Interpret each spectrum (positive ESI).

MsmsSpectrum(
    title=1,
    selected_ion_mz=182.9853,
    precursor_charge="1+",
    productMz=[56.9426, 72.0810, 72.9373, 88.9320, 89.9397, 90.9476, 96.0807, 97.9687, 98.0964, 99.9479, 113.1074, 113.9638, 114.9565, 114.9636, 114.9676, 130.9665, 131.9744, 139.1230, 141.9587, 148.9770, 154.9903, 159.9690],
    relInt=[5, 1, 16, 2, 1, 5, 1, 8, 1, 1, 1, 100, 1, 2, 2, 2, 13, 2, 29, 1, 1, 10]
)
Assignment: Likely inorganic or metal-containing ion. Elutes at 0.0 min.

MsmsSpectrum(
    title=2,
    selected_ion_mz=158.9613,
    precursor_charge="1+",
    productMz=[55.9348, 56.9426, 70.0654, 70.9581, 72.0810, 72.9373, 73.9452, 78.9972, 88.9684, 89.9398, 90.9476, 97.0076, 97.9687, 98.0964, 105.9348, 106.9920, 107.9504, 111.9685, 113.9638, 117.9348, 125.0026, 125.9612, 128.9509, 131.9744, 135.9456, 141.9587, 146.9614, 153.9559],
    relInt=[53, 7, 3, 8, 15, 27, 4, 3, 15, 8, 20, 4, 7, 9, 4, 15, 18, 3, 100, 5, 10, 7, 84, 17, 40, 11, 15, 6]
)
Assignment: Likely inorganic or metal-containing ion. Elutes at 0.1 min.

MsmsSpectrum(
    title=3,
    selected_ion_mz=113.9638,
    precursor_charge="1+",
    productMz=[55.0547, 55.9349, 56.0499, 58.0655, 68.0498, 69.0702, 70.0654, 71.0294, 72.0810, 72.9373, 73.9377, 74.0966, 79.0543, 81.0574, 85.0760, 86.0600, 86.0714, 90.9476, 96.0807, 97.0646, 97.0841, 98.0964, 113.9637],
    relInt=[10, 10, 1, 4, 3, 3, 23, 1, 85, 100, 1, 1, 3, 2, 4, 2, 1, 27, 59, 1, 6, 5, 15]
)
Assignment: Likely iron adduct ion: FeC2H4NO+. This scan alone may not settle the call. Elutes at 0.1 min.

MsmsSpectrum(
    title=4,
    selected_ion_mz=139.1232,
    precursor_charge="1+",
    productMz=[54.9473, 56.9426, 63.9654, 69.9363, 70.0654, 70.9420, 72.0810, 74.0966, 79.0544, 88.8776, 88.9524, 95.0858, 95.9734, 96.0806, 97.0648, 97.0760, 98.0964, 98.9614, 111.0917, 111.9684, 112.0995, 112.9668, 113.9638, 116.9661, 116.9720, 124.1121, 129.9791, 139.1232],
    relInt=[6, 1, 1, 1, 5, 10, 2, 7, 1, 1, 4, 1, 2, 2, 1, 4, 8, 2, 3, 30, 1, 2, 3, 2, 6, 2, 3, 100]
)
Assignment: Ion formula probably C8H15N2+. The call may need more than this one scan. Elutes at 0.1 min.

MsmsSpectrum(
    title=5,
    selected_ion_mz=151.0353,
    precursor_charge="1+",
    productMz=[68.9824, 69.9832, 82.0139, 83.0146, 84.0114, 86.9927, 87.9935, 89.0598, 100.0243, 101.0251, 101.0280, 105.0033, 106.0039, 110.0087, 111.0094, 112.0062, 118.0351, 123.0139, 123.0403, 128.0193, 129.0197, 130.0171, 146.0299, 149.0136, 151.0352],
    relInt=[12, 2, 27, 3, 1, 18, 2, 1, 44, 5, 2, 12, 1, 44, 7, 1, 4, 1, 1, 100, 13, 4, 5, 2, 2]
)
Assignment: Likely magnesium adduct ion: MgC5H7N2O2+. Elutes at 0.1 min.

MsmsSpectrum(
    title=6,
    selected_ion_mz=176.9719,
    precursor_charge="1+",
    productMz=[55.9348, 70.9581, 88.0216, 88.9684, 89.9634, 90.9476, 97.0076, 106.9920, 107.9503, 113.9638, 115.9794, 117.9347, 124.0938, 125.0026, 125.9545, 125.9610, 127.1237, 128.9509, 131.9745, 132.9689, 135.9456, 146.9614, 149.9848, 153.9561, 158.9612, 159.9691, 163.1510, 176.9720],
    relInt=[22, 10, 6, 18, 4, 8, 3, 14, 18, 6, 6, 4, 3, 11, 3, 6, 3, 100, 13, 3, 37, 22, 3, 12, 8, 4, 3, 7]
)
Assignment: Likely inorganic or metal-containing ion. Elutes at 0.1 min.

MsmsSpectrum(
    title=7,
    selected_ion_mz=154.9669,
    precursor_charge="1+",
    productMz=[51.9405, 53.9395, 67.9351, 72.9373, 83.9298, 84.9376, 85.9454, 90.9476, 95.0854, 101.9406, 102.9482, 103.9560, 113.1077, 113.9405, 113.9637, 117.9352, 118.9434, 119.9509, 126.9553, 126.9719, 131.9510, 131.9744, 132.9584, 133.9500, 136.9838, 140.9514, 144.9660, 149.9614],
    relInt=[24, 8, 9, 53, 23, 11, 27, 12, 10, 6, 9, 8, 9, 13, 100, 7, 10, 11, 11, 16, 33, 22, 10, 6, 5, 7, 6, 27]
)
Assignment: Likely inorganic or metal-containing ion. Elutes at 0.1 min.

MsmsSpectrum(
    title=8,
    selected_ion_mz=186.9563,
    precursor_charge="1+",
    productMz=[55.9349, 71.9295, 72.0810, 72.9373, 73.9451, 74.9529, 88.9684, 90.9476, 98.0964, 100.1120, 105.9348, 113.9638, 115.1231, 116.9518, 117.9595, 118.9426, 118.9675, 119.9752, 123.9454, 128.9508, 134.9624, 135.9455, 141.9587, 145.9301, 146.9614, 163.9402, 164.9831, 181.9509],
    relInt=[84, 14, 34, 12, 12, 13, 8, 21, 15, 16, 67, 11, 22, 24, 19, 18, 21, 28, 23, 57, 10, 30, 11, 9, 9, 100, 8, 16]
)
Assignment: Likely inorganic or metal-containing ion. Elutes at 0.1 min.

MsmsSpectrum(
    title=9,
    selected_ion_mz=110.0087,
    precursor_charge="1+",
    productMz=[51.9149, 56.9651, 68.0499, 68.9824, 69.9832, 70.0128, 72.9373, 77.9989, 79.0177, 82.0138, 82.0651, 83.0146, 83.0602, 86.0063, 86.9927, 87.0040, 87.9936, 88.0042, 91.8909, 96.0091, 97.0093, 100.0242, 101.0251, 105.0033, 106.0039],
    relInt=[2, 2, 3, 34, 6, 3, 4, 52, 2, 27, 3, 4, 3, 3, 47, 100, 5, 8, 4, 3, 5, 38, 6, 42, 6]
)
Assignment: Likely magnesium adduct ion: MgC3H4NO2+. Elutes at 0.1 min.

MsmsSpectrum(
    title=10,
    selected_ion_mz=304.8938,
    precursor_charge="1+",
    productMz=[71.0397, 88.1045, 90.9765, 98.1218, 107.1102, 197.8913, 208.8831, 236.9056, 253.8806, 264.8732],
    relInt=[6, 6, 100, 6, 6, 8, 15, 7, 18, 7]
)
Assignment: Likely inorganic or metal-containing ion. Elutes at 0.1 min.

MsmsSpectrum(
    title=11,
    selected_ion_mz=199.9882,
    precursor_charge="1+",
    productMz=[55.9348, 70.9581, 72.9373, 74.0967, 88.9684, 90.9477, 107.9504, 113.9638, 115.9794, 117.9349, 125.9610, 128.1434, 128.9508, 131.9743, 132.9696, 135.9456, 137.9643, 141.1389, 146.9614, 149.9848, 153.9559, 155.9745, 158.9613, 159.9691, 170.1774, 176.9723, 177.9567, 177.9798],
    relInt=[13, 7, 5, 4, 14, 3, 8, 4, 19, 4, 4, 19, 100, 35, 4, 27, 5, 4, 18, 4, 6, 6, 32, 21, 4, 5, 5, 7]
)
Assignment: Likely inorganic or metal-containing ion. Elutes at 0.1 min.

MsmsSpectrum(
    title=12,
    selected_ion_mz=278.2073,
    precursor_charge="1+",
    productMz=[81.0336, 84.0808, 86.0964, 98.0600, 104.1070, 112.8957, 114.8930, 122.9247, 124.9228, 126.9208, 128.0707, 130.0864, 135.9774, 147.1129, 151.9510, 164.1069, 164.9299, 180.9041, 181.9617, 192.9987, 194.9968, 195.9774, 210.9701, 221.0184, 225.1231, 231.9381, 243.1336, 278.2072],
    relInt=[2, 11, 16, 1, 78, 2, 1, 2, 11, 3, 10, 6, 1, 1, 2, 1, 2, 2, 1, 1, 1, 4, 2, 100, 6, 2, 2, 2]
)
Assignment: Ion formula probably C12H28N3O4+. This ion alone may not settle the call. Much of the strong signal is not assigned to this ion. Elutes at 0.2 min.

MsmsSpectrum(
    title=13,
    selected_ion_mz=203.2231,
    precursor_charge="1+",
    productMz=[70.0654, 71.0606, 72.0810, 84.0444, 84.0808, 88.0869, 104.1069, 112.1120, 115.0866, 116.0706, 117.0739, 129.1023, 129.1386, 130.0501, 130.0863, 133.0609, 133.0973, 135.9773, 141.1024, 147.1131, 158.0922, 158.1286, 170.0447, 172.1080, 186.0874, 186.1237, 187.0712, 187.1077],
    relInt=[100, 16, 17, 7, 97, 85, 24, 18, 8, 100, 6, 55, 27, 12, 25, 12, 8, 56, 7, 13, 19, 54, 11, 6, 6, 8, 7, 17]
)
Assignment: Ion formula C10H27N4+; adduct and structure open. Elutes at 0.2 min.

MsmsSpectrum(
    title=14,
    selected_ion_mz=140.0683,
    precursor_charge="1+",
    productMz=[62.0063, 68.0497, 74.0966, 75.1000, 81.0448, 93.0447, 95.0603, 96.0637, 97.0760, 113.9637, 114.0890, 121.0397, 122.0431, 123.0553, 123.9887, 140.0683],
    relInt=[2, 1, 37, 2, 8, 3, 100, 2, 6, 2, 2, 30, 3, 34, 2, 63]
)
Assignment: Ion formula C5H11NNaO2+; adduct and structure open. This ion alone may not settle the call. Much of the strong signal is not assigned to this ion. Elutes at 0.2 min.

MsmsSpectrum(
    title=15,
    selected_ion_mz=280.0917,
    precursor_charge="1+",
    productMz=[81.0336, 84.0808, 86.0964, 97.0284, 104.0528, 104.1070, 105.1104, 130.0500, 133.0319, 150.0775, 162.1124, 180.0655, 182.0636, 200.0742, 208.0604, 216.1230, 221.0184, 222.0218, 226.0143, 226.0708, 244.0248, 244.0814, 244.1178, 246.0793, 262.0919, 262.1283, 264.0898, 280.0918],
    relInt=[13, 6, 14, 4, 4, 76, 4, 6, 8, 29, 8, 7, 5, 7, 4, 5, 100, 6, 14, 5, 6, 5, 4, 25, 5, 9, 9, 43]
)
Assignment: [M+Na]+ of C8H20NO6P, probably Glycero-3-phosphocholine, C[N+](C)(C)CCOP(=O)([O-])OCC(O)CO. Likely class: Glycerophospholipids. Elutes at 0.3 min.
Possible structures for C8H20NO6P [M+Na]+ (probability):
Glycero-3-phosphocholine, C[N+](C)(C)CCOP(=O)([O-])OCC(O)CO: 0.76
beta-glycerylphosphocholine, C[N+](C)(C)CCOP(=O)([O-])OC(CO)CO: 0.06
something else: 0.18
Fragment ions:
m/z 81.0336 C5H5O+
m/z 84.0808 C5H10N+
m/z 86.0964 C5H12N+
m/z 97.0284 C5H5O2+
m/z 104.1070 C5H14NO+ choline
m/z 130.0500 C5H8NO3+
m/z 162.1124 C7H16NO3+
m/z 221.0184 C5H11NaO6P+ (C3H9N lost)
m/z 280.0918 precursor

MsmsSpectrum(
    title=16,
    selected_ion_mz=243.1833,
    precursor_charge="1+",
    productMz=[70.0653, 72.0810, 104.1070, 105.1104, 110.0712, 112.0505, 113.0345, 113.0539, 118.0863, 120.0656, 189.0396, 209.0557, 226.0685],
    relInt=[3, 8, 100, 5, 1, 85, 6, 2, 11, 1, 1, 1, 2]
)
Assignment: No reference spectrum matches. No formula scored well. Low-mass fragments fit 118.0863 C5H12NO2+, 113.0345 C4H5N2O2+, 112.0505 C4H6N3O+, 104.1070 C5H14NO+, 72.0810 C4H10N+. Possible markers: 104.1070 (choline). Elutes at 0.3 min.

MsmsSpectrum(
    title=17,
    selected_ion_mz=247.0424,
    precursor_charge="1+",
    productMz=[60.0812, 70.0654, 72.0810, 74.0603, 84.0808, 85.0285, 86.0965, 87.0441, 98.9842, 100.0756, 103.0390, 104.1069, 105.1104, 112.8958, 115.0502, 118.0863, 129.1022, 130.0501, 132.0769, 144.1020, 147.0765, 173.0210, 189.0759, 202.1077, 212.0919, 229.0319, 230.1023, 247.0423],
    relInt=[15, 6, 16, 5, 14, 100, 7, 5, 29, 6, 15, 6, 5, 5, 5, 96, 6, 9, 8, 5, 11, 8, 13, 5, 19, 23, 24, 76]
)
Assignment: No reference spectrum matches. No formula scored well. Neutral losses: H2O to 229.0319. Low-mass fragments fit 115.0502 C4H7N2O2+, 103.0390 C4H7O3+, 87.0441 C4H7O2+, 85.0285 C4H5O2+. Possible markers: 85.0285 (the acylcarnitine marker). Elutes at 0.3 min.

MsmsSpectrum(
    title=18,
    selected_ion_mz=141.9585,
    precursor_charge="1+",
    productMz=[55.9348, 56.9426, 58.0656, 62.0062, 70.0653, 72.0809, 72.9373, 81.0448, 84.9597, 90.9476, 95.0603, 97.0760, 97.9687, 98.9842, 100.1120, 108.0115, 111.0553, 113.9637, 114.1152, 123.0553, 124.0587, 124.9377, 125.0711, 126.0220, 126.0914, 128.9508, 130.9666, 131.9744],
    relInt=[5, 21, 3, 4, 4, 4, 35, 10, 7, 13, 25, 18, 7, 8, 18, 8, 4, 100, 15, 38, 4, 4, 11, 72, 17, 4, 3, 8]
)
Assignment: Likely iron adduct ion: FeC3H4NO2+. Elutes at 0.3 min.

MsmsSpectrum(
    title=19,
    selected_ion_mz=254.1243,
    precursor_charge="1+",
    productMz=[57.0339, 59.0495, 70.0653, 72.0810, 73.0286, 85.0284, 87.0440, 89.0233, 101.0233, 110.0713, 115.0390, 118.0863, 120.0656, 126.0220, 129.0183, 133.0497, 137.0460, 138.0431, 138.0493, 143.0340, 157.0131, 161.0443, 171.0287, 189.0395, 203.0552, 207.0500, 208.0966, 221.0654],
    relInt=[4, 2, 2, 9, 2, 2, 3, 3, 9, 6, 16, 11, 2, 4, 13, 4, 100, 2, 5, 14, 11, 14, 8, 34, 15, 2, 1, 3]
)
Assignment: Tentatively Didanosine, O=c1nc[nH]c2c1ncn2C1CCC(CO)O1 (C10H12N4O3, [M+NH4]+). Elutes at 0.3 min.
Possible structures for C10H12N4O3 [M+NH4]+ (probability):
Didanosine, O=c1nc[nH]c2c1ncn2C1CCC(CO)O1: 0.53
something else: 0.47
Fragment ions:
m/z 57.0339 C3H5O+
m/z 72.0810 C4H10N+
m/z 101.0233 C4H5O3+
m/z 110.0713 C5H8N3+
m/z 115.0390 C5H7O3+
m/z 118.0863 C5H12NO2+
m/z 137.0460 C5H5N4O+

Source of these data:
Species: Mus sp.
MS platform: Q Exactive
Material: small intestine lumen contents
Data set: Mice GI lumen contents
Tags: Metabolomics, Mice, Mice GI contents
Repository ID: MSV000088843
